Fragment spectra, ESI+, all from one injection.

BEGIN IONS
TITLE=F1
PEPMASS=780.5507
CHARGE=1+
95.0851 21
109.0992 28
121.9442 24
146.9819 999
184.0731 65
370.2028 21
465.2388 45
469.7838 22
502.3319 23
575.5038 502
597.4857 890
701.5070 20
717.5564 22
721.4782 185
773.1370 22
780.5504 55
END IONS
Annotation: Ion C42H80NNaO8P+, likely [M+Na]+ of C42H80NO8P; structure open. Confidence 0.83. RT = 19.1 min.
Peaks: m/z 780.5504 C42H80NNaO8P+ precursor; m/z 721.4782 C39H71NaO8P+; m/z 465.2388 C23H39NaO6P+; m/z 146.9819 C2H5NaO4P+

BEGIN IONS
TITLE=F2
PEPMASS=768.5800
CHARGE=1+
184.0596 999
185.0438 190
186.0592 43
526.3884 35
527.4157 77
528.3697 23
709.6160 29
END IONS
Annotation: Best ion formula, uncertain: C44H81NO7P+. The selected precursor is its M+2 isotope peak. Confidence 0.54. RT = 19.8 min

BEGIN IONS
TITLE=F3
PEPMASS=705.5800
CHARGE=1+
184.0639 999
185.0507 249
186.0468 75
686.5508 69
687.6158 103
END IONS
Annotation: Best ion formula, uncertain: C40H82O7P+. This scan alone may not settle the call. Confidence 0.74. RT = 18.3 min

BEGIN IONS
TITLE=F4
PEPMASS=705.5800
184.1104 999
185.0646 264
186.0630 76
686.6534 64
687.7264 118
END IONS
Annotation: Best ion formula, uncertain: C40H82O7P+. This scan alone may not settle the call. Confidence 0.82. RT = 18.2 min

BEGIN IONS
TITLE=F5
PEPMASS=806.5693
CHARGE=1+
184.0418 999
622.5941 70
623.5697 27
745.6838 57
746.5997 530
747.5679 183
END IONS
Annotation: Best ion formula, uncertain: C46H81NO8P+. This scan alone may not settle the call. Much of the strong signal is not assigned to this ion. RT = 17.9 min

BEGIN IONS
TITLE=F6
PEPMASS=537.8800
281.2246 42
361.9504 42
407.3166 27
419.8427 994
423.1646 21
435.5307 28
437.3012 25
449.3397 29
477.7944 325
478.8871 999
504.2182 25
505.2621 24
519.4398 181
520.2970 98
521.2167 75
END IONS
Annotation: Likely inorganic or metal-containing ion. This scan alone may not settle the call. Confidence 0.78. RT = 17.5 min

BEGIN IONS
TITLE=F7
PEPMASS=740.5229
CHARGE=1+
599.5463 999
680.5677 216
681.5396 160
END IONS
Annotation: Best ion formula, uncertain: C41H75NO8P+. RT = 19.3 min

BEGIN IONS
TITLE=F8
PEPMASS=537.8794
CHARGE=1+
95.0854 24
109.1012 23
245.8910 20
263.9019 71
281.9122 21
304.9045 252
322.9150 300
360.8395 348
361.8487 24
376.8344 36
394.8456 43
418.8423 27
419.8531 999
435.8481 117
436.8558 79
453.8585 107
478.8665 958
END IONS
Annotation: Likely inorganic or metal-containing ion. Confidence 0.80. RT = 18.0 min

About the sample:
Organism or sample type: Homo sapiens
Acquired on: LTQ Velos ETD
Preparation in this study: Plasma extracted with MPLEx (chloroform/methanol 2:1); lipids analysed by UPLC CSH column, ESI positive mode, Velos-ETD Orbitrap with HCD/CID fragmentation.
Method: LC-MS/MS lipidomics, positive mode
Material: blood plasma
Study: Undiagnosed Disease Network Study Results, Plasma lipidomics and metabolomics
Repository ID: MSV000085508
